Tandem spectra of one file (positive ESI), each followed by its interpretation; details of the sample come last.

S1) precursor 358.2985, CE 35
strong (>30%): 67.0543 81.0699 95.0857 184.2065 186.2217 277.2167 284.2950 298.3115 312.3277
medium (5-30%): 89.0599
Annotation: By mass alone: 95.0857 C7H11+, 89.0599 C4H9O2+, 81.0699 C6H9+, 67.0543 C5H7+. Commonly read as 89.0599 (polyethylene glycol unit), though other structures fit. tR 116 s.

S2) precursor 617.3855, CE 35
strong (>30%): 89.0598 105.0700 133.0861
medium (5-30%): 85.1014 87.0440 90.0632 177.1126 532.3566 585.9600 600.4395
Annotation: By mass alone: 105.0700 C8H9+, 89.0598 C4H9O2+, 87.0440 C4H7O2+, 85.1014 C6H13+. Commonly read as 89.0598 (polyethylene glycol unit), though other structures fit. The spectrum may be mixed. tR 122 s.

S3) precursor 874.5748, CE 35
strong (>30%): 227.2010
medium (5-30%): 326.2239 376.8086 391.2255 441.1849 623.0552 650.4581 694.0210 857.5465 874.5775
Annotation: Unassigned. tR 122 s.

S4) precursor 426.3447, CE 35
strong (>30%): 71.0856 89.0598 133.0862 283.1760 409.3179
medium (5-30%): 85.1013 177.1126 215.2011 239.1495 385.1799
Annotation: [M+NH4]+ of C21H44O7; best candidate, uncertain: CCCCCCCCCOCCOCCOCCOCCOCCOCCO. Class: Organooxygen compounds. tR 125 s.
Fragment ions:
  71.0856: C5H11+
  85.1013: C6H13+
  89.0598: C4H9O2+
  177.1126: C8H17O4+
  215.2011: C13H27O2+
  239.1495: C10H23O6+
  283.1760: C12H27O7+
  409.3179: C21H45O7+ (NH3 lost)
Candidates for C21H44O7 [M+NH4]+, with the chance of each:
  CCCCCCCCCOCCOCCOCCOCCOCCOCCO 0.64
  not listed 0.36

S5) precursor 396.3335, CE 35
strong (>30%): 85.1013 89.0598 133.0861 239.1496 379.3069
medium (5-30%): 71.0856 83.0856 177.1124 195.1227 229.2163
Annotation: [M+NH4]+ of C20H42O6; a weak lead is 2-[2-[2-[2-(2-decoxyethoxy)ethoxy]ethoxy]ethoxy]ethanol, CCCCCCCCCCOCCOCCOCCOCCOCCO or something close to it. Class: Organooxygen compounds. tR 132 s.
Fragment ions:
  71.0856: C5H11+
  83.0856: C6H11+
  85.1013: C6H13+
  89.0598: C4H9O2+
  177.1124: C8H17O4+
  195.1227: C8H19O5+
  239.1496: C10H23O6+
  379.3069: C20H43O6+ (NH3 lost)
Candidates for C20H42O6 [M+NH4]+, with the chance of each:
  2-[2-[2-[2-(2-decoxyethoxy)ethoxy]ethoxy]ethoxy]ethanol, CCCCCCCCCCOCCOCCOCCOCCOCCO 0.50
  CCCCC(C)CCCCOCCOCCOCCOCCOCCO 0.06
  CCCCCCC(C)CCOCCOCCOCCOCCOCCO 0.05
  CC(C)CCCCCCCOCCOCCOCCOCCOCCO 0.04
  CCCCCC(C)CCCOCCOCCOCCOCCOCCO 0.04
  not listed 0.31

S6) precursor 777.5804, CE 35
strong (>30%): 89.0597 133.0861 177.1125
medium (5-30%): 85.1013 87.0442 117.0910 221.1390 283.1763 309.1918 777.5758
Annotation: By mass alone: 117.0910 C6H13O2+, 89.0597 C4H9O2+, 87.0442 C4H7O2+, 85.1013 C6H13+. Commonly read as 89.0597 (polyethylene glycol unit), though other structures fit. The spectrum may be mixed. tR 134 s.

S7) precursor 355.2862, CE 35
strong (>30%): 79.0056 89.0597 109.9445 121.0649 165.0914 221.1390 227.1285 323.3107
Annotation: Ion formula probably C21H39O4+. A better scan would help confirm this. tR 135 s.
Fragment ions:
  121.0649: C8H9O+
  165.0914: C10H13O2+
  227.1285: C12H19O4+

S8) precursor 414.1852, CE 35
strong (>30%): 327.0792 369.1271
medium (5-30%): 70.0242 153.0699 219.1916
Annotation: Ion formula probably C22H28N3O3S+. tR 135 s.
Fragment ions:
  327.0792: C17H15N2O3S+ (C5H13N lost)
  369.1271: C20H21N2O3S+ (C2H7N lost)

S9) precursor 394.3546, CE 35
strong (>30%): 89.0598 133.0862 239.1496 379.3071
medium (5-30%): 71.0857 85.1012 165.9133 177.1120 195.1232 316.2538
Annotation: Likely formula C21H44O5 ([M+NH4]+, ion C21H48NO5+). Class: Organooxygen compounds. A better scan would help confirm this. tR 135 s.
Fragment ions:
  71.0857: C5H11+
  85.1012: C6H13+
  195.1232: C8H19O5+
Candidates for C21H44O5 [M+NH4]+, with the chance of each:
  2-[2-[2-(2-tridecoxyethoxy)ethoxy]ethoxy]ethanol, CCCCCCCCCCCCCOCCOCCOCCOCCO 0.44
  not listed 0.56

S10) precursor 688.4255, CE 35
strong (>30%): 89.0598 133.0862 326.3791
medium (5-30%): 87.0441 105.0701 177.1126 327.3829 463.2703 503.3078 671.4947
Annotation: Ion formula probably C33H63NNaO12+. Another ion of the same compound would help confirm this. The spectrum may be mixed. tR 136 s.
Fragment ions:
  87.0441: C4H7O2+
  89.0598: C4H9O2+
  105.0701: C8H9+
  177.1126: C8H17O4+
  326.3791: C22H48N+
  503.3078: C22H47O12+

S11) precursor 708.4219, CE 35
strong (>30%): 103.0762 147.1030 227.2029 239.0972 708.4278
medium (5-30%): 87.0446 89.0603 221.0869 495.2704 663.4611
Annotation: By mass alone: 89.0603 C4H9O2+, 87.0446 C4H7O2+. Commonly read as 89.0603 (polyethylene glycol unit), though other structures fit. tR 137 s.

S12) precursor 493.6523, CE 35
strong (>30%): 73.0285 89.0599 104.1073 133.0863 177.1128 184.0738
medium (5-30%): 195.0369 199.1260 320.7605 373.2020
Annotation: By mass alone: 104.1073 C5H14NO+, 89.0599 C4H9O2+, 73.0285 C3H5O2+. Commonly read as 104.1073 (choline), 89.0599 (polyethylene glycol unit), though other structures fit. tR 137 s.

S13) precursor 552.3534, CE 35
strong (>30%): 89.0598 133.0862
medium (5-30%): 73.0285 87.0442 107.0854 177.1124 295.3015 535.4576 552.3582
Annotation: Ranked ion formulas (unconfirmed): C30H50NO8+, score 0.61. Assuming C30H50NO8+: peaks explained: 107.0854 C8H11+, 87.0442 C4H7O2+, 73.0285 C3H5O2+. The spectrum may be mixed. tR 138 s.

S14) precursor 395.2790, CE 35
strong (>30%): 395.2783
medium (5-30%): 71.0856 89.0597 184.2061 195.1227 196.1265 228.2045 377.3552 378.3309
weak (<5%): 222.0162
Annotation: Ion formula probably C21H40NaO5+. A better scan would help confirm this. tR 138 s.

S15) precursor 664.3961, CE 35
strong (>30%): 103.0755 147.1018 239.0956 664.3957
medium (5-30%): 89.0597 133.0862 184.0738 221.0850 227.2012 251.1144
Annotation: By mass alone: 147.1018 C7H15O3+, 103.0755 C5H11O2+, 89.0597 C4H9O2+. Commonly read as 89.0597 (polyethylene glycol unit), though other structures fit. tR 139 s.

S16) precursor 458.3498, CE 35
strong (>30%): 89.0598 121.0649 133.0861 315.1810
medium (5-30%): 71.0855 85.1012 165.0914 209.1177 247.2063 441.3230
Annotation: [M+NH4]+ of C25H44O6; a weak lead is CCCCCCCCCc1ccc(OCCOCCOCCOCCOCCO)cc1 or something close to it. tR 139 s.
Fragment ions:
  71.0855: C5H11+
  85.1012: C6H13+
  121.0649: C8H9O+
  165.0914: C10H13O2+
  209.1177: C12H17O3+
  247.2063: C17H27O+
  315.1810: C16H27O6+
  441.3230: C25H45O6+ (NH3 lost)
Candidates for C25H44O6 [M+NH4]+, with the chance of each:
  CCCCCCC(C)(C)c1ccc(OCCOCCOCCOCCOCCO)cc1 0.28
  CCCCCCCCCc1ccc(OCCOCCOCCOCCOCCO)cc1 0.14
  not listed 0.58

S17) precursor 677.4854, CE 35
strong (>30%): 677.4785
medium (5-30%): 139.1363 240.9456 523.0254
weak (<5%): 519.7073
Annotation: Ion formula probably C34H70NaO11+. Another ion of the same compound would help confirm this. tR 140 s.

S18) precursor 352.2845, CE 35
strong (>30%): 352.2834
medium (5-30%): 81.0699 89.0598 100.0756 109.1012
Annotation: Ion formula probably C21H38NO3+. tR 142 s.
Fragment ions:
  81.0699: C6H9+
  100.0756: C5H10NO+
  109.1012: C8H13+
  352.2834: precursor
Candidates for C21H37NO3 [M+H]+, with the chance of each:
  C=CC(C)CCC1CCCC2(CCC(C)C(CCCNC(C)=O)O2)O1 0.11
  not listed 0.89

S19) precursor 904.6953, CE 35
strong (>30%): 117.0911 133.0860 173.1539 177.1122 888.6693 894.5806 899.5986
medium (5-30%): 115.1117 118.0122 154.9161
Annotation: By mass alone: 173.1539 C10H21O2+, 117.0911 C6H13O2+, 115.1117 C7H15O+. tR 143 s.

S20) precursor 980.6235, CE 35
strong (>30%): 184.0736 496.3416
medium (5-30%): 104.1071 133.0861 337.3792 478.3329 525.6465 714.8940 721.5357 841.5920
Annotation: By mass alone: 104.1071 C5H14NO+. Commonly read as 104.1071 (choline), though other structures fit. tR 143 s.

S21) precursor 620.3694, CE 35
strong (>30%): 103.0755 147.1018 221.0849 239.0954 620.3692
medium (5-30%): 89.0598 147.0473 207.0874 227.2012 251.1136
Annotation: By mass alone: 147.1018 C7H15O3+, 103.0755 C5H11O2+, 89.0598 C4H9O2+. Commonly read as 89.0598 (polyethylene glycol unit), though other structures fit. tR 144 s.

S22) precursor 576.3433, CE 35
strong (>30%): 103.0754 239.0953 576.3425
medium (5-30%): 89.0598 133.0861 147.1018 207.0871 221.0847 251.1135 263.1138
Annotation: By mass alone: 147.1018 C7H15O3+, 103.0754 C5H11O2+, 89.0598 C4H9O2+. tR 145 s.

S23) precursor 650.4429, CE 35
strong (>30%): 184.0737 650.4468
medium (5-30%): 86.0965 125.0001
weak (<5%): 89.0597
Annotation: A weak lead: PC 25:1;O, C33H65NO9P, [M]+. tR 149 s.
Fragment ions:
  86.0965: C5H12N+
  125.0001: C2H6O4P+
  184.0737: C5H15NO4P+
  650.4468: precursor

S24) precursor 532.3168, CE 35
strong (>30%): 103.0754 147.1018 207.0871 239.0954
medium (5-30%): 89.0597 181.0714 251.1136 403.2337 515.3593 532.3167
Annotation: A weak lead: LPC O-17:1, C25H52NO6P, [M+K]+. Another ion of the same compound would help confirm this. tR 149 s.
Fragment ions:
  103.0754: C5H11O2+
  147.1018: C7H15O3+
  532.3167: precursor

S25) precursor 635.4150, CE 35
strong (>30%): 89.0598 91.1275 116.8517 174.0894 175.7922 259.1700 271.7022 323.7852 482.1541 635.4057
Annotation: Ion formula probably C34H60NaO9+. Another ion of the same compound would help confirm this. tR 149 s.

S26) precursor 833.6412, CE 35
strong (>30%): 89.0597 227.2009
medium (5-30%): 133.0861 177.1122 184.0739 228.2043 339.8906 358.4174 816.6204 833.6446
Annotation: By mass alone: 89.0597 C4H9O2+. Commonly read as 89.0597 (polyethylene glycol unit), though other structures fit. The spectrum may be mixed. tR 151 s.

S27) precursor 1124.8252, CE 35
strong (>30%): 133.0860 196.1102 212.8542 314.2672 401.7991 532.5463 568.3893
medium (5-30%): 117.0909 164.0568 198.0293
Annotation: By mass alone: 164.0568 C6H6N5O+, 117.0909 C6H13O2+. tR 155 s.

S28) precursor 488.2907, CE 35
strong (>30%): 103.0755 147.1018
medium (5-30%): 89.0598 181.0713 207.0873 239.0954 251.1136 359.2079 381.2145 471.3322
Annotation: By mass alone: 147.1018 C7H15O3+, 103.0755 C5H11O2+, 89.0598 C4H9O2+. tR 155 s.

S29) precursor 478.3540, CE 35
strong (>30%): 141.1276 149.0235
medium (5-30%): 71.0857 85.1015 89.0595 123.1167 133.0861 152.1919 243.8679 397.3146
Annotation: Ion formula probably C28H48NO5+. A better scan would help confirm this. tR 156 s.
Fragment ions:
  71.0857: C5H11+
  85.1015: C6H13+
  123.1167: C9H15+
  141.1276: C9H17O+
  149.0235: C8H5O3+

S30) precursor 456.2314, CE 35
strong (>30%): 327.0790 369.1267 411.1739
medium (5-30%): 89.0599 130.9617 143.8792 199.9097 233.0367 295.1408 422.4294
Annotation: Neutral losses: C2H7N to 411.1739. By mass alone: 89.0599 C4H9O2+. Ranked ion formulas (unconfirmed): C26H35NO4P+, score 0.30. tR 156 s.

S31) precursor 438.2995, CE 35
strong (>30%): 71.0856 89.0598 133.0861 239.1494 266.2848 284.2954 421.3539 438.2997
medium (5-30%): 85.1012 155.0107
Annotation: Probably LPE O-16:1, C21H44NO6P, as [M+H]+. The spectrum may be mixed. tR 158 s.
Fragment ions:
  71.0856: C5H11+
  85.1012: C6H13+
  155.0107: C3H8O5P+
  266.2848: C18H36N+
  284.2954: C18H38NO+
  438.2997: precursor

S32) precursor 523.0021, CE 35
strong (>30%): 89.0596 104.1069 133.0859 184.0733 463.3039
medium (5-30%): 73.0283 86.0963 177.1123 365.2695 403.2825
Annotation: By mass alone: 104.1069 C5H14NO+, 89.0596 C4H9O2+, 86.0963 C5H12N+, 73.0283 C3H5O2+. Commonly read as 104.1069 (choline), 89.0596 (polyethylene glycol unit), though other structures fit. The spectrum may be mixed. tR 158 s.

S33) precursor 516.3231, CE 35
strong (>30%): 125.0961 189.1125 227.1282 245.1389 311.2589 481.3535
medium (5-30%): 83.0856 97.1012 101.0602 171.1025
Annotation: By mass alone: 125.0961 C8H13O+, 101.0602 C5H9O2+, 97.1012 C7H13+, 83.0856 C6H11+. The spectrum may be mixed. tR 160 s.

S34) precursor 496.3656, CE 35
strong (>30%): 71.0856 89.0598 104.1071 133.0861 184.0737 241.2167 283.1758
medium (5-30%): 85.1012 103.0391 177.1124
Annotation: By mass alone: 104.1071 C5H14NO+, 103.0391 C4H7O3+, 89.0598 C4H9O2+, 85.1012 C6H13+, 71.0856 C5H11+. Commonly read as 104.1071 (choline), 89.0598 (polyethylene glycol unit), though other structures fit. The spectrum may be mixed. tR 162 s.

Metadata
Organism or sample type: Homo sapiens
MS platform: Obitrap ID-X Tribrid
Sample: method: reversed-phase C18, positive ESI, lipidomics; time: 2-10 days (fresh, pre-placement); clinical group: deceased body donor; decomposition stage: Fresh; material: tibial bone
Data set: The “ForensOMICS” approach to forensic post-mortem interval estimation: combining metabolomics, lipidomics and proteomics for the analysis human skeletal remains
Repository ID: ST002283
